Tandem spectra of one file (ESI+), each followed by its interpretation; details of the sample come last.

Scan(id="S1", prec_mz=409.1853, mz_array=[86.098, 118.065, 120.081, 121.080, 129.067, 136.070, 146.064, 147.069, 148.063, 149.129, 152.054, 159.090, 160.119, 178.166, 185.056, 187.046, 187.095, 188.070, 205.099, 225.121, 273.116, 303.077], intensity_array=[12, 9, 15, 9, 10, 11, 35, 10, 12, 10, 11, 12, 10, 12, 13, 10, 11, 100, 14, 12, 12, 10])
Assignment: Ion formula probably C22H25N4O4+. This scan alone may not settle the call. Estimated probability 0.89. Observed at 2.7 min.
Peak assignments: 118.065 = C8H8N+; 120.081 = C8H10N+; 129.067 = C5H9N2O2+; 148.063 = C8H8N2O+•; 149.129 = C6H17N2O2+; 185.056 = C7H9N2O4+; 187.046 = C5H7N4O4+; 188.070 = C11H10NO2+; 273.116 = C19H15NO+•

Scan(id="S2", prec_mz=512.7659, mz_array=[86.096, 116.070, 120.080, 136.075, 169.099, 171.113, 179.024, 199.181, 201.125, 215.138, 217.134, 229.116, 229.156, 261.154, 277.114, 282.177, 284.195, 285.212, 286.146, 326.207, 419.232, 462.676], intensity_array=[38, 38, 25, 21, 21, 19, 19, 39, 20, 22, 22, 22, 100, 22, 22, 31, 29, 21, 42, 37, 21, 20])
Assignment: Low-mass fragments fit 171.113 C8H15N2O2+, 120.080 C8H10N+, 116.070 C5H10NO2+, 86.096 C5H12N+. Commonly read as 120.080 (phenylalanine immonium), 86.096 (leucine or isoleucine immonium), though other structures fit. Observed at 3.8 min.

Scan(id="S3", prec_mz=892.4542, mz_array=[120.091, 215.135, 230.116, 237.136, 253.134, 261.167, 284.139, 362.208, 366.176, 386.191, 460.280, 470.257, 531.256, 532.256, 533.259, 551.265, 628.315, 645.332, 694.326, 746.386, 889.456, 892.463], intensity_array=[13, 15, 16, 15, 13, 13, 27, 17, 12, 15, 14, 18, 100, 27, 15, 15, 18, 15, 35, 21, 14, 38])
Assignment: Ion formula probably C44H62N9O11+. Estimated probability 0.65. Observed at 3.9 min.
Structure candidates for C44H61N9O11 [M+H]+, most likely first: 0.38 CC(C)C(N)C(=O)NC(C(=O)NC(Cc1ccc(O)cc1)C(=O)N1CCCC1C(=O)NC(Cc1c[nH]c2ccccc12)C(=O)NC(C(=O)NC(CCC(N)=O)C(=O)O)C(C)O)C(C)C; 0.04 CC(C)C(N)C(=O)NC(C(=O)NC(Cc1ccc(O)cc1)C(=O)N1CCCC1C(=O)NC(Cc1c[nH]c2ccccc12)C(=O)NC(C(=O)NC(CCC(=O)O)C(N)=O)C(C)O)C(C)C (in silico); 0.58 something else
Peak assignments: 230.116 = C12H14N4O+•; 253.134 = C16H17N2O+; 261.167 = C9H21N6O3+; 284.139 = C16H18N3O2+; 892.463 = C44H62N9O11+ (precursor)

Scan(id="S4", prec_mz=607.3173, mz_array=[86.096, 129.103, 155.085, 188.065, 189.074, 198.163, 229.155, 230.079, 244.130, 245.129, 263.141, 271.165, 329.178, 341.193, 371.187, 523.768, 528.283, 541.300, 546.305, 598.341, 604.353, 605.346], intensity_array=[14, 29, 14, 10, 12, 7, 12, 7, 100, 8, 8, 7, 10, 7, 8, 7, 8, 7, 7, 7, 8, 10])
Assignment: Low-mass fragments fit 129.103 C6H13N2O+, 86.096 C5H12N+. Observed at 4.0 min.

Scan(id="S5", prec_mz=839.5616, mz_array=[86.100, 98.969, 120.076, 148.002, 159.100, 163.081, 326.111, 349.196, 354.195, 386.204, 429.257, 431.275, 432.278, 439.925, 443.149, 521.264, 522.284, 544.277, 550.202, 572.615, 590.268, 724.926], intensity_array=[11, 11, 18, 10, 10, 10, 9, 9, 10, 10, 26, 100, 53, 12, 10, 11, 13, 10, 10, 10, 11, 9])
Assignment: Ion formula probably C48H80NaO10+. Estimated probability 0.81. Observed at 5.2 min.
Peak assignments: 98.969 = CNaO4+; 349.196 = C27H25+; 522.284 = C28H42O9+•

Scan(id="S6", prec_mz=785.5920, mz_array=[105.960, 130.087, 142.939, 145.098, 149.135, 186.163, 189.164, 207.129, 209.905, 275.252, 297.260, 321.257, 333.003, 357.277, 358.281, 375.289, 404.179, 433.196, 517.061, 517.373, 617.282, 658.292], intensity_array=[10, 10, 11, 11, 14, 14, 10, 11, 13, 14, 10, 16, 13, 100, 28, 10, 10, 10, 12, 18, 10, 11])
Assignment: Composition C48H81O8+; not identified further. Observed at 5.7 min.

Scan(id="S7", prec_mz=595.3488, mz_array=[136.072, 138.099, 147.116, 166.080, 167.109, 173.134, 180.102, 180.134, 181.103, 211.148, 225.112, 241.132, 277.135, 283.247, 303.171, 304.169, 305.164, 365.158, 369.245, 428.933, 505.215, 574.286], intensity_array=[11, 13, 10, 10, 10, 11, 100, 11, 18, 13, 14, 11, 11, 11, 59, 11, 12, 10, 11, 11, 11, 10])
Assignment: Ion formula probably C33H47N4O6+. Class: Tetrapyrroles and derivatives. Estimated probability 0.60. Observed at 5.8 min.
Peak assignments: 136.072 = C3H10N3O3+; 147.116 = C11H15+; 180.102 = C10H14NO2+; 180.134 = C6H18N3O3+; 211.148 = C16H19+; 225.112 = C12H17O4+; 303.171 = C17H23N2O3+; 304.169 = C21H22NO+; 305.164 = C20H21N2O+; 369.245 = C27H31N+•

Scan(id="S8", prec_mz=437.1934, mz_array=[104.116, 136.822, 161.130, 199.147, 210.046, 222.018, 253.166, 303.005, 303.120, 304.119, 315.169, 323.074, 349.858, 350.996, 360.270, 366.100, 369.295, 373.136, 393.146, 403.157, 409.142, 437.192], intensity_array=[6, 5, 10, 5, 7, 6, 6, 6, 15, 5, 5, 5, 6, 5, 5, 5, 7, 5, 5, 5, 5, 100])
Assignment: Ion formula probably C24H30NaO6+. Observed at 6.1 min.

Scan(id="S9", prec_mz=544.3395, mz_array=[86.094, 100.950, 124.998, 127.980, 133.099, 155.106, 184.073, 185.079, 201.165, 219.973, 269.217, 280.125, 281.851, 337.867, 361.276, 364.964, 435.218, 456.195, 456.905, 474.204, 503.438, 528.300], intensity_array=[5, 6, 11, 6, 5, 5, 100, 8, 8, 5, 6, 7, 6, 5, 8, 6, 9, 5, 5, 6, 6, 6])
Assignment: Ion C28H51NO7P+, likely [M+H]+ of C28H50NO7P; structure open. Class: Glycerophospholipids. Estimated probability 0.79. Observed at 6.4 min.
Peak assignments: 155.106 = C9H15O2+; 184.073 = C5H15NO4P+

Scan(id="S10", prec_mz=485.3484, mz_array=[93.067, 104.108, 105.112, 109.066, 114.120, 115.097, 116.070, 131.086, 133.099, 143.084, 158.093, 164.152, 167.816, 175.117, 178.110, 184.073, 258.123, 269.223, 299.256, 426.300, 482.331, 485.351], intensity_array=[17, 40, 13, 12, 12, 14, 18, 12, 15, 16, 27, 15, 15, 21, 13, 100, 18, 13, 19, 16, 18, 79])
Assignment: Low-mass fragments fit 158.093 C6H12N3O2+, 131.086 C10H11+, 116.070 C5H10NO2+, 104.108 C5H14NO+. Commonly read as 104.108 (choline), though other structures fit. Observed at 6.5 min.

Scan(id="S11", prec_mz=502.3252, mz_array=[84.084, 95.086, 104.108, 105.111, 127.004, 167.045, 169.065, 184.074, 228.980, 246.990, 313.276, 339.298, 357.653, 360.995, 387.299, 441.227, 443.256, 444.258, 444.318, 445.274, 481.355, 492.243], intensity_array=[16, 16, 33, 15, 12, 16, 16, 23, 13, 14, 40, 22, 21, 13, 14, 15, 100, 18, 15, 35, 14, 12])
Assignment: Ion formula probably C24H50NNaO6P+. Observed at 7.0 min.

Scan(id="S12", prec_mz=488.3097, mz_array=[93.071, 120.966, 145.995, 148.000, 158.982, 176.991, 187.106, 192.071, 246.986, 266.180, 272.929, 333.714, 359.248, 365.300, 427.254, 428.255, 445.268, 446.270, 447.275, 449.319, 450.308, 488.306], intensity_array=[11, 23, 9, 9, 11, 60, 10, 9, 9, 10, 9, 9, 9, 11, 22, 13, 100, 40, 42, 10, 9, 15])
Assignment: Probably LPE O-18:1, C23H48NO6P, as [M+Na]+. Observed at 7.6 min.

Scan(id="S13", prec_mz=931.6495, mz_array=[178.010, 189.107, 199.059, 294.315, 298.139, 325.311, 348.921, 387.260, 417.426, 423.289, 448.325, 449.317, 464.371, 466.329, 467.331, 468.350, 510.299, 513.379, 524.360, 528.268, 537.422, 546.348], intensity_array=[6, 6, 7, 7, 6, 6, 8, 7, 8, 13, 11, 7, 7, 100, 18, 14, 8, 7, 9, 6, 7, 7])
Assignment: Ion formula probably C46H97N2O12P2+. This scan alone may not settle the call. Estimated probability 0.79. Observed at 7.6 min.
Peak assignments: 294.315 = C20H40N+; 325.311 = C21H41O2+; 466.329 = C23H49NO6P+; 513.379 = C29H53O7+; 528.268 = C19H48NO11P2+; 537.422 = C29H63O4P2+

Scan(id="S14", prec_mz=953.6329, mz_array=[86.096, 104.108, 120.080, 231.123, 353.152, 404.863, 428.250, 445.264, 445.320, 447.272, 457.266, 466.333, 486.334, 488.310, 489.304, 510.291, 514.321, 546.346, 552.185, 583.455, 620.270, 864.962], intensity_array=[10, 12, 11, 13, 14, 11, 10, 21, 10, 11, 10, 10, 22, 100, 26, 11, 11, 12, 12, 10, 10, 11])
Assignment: Tentatively the lipid LPE O-18:1 (C23H48NO6P, [2M+Na]+). Another ion of the same compound would help confirm this. Estimated probability 0.70. Observed at 7.6 min.
Peak assignments: 86.096 = C5H12N+; 120.080 = C8H10N+; 488.310 = C23H48NNaO6P+

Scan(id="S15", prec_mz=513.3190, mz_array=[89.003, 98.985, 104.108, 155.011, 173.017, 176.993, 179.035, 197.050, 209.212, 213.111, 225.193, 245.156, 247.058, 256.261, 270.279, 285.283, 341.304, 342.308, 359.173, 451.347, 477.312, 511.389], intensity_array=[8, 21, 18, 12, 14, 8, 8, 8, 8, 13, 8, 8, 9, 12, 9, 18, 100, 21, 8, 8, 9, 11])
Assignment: Tentatively the lipid LPG 18:0 (C24H49O9P, [M+H]+). Estimated probability 0.52. Observed at 7.8 min.
Peak assignments: 155.011 = C3H8O5P+; 179.035 = C9H7O4+; 213.111 = C11H17O4+; 247.058 = C6H16O8P+; 341.304 = C21H41O3+

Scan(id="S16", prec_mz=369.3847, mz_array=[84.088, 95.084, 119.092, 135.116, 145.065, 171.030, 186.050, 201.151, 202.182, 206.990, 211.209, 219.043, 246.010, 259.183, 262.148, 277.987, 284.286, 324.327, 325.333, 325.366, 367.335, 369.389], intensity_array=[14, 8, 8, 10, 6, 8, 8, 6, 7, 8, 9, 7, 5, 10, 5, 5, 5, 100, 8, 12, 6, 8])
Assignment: Ion C23H49N2O+, likely [M+H]+ of C23H48N2O; structure open. This scan alone may not settle the call. Estimated probability 0.80. Observed at 7.9 min.
Structure candidates for C23H48N2O [M+H]+, most likely first: 0.31 Stearamidopropyl dimethylamine, CCCCCCCCCCCCCCCCCC(=O)NCCCN(C)C; 0.12 N-[3-(dimethylamino)propyl]-16-methylheptadecanamide, CC(C)CCCCCCCCCCCCCCC(=O)NCCCN(C)C; 0.03 N-[1-(dimethylamino)propan-2-yl]octadecanamide, CCCCCCCCCCCCCCCCCC(=O)NC(C)CN(C)C; 0.54 something else
Peak assignments: 135.116 = C10H15+; 324.327 = C21H42NO+

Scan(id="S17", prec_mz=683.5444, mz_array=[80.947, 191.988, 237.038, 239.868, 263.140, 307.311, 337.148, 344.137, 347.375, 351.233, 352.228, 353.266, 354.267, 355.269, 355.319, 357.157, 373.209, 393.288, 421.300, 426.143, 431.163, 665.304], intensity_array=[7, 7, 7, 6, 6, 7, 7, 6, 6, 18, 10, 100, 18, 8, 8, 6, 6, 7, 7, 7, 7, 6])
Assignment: Composition C38H76NaO8+; not identified further. This scan alone may not settle the call. Estimated probability 0.93. Observed at 8.5 min.
Peak assignments: 353.266 = C19H38NaO4+

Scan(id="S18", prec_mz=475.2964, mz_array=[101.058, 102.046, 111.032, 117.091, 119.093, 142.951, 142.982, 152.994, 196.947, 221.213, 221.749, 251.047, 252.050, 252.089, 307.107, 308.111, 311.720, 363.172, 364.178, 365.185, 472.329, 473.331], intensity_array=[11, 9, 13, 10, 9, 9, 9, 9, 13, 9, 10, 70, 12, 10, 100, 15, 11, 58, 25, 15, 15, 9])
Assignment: Ion C28H44O4P+, likely [M+H]+ of C28H43O4P; structure open. Observed at 8.7 min.

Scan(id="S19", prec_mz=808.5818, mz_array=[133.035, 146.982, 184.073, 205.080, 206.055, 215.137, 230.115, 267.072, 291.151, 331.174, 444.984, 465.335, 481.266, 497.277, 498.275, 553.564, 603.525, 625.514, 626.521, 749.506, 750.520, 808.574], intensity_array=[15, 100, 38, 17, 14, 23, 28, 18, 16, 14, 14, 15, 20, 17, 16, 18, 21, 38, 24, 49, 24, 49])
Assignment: Ion formula probably C44H84NNaO8P+. Class: Glycerophospholipids. Estimated probability 0.65. Observed at 8.7 min.
Peak assignments: 146.982 = C2H5NaO4P+; 206.055 = C5H14NNaO4P+; 465.335 = C24H50O6P+; 749.506 = C41H75NaO8P+; 750.520 = C41H76NaO8P+•; 808.574 = C44H84NNaO8P+ (precursor)

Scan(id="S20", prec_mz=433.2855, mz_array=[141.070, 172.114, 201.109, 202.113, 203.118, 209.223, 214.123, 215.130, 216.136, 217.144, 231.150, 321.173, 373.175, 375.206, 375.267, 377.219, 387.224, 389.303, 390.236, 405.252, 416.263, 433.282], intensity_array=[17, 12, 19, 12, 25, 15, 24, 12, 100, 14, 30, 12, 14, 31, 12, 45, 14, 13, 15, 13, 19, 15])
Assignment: Ion C28H37N2O2+, likely [M+H]+ of C28H36N2O2; structure open. Observed at 9.3 min.

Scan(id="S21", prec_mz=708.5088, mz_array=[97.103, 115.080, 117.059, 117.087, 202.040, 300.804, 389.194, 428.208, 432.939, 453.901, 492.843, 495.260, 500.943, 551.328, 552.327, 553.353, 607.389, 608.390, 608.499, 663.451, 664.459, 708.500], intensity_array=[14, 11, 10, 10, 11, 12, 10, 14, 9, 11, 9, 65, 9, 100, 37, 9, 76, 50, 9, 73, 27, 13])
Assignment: Mass differences fit C2H7N to 663.451. Observed at 9.7 min.

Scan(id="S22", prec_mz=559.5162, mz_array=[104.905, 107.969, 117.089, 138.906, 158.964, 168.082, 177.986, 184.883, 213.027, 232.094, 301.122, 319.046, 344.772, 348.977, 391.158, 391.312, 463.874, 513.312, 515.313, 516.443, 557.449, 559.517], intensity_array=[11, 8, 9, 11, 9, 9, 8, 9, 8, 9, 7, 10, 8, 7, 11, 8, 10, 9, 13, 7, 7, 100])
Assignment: Ion formula probably C34H68N2NaO2+. Another ion of the same compound would help confirm this. Observed at 10.6 min.

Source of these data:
Species: Mus musculus
Mass spectrometer: maXis
Study design: Untargeted metabolomics of duodenum tissue from germ-free and specific-pathogen-free mice to see how the gut microbiota shapes the small-intestine metabolome, including bile acids. Several animals per group, with QC mixes and blanks.
Preparation in this study: Frozen duodenum extracted with methanol-water (7:3); reverse-phase C18 LC-MS on a Bruker maXis impact HD, electrospray positive mode.
This injection: extract: methanol-water (7:3); genotype: specific pathogen free; material: duodenum tissue; method: C18 reverse phase, ESI positive, maXis impact HD
Study: GF vs. SPF Mouse Duodenum
Accession: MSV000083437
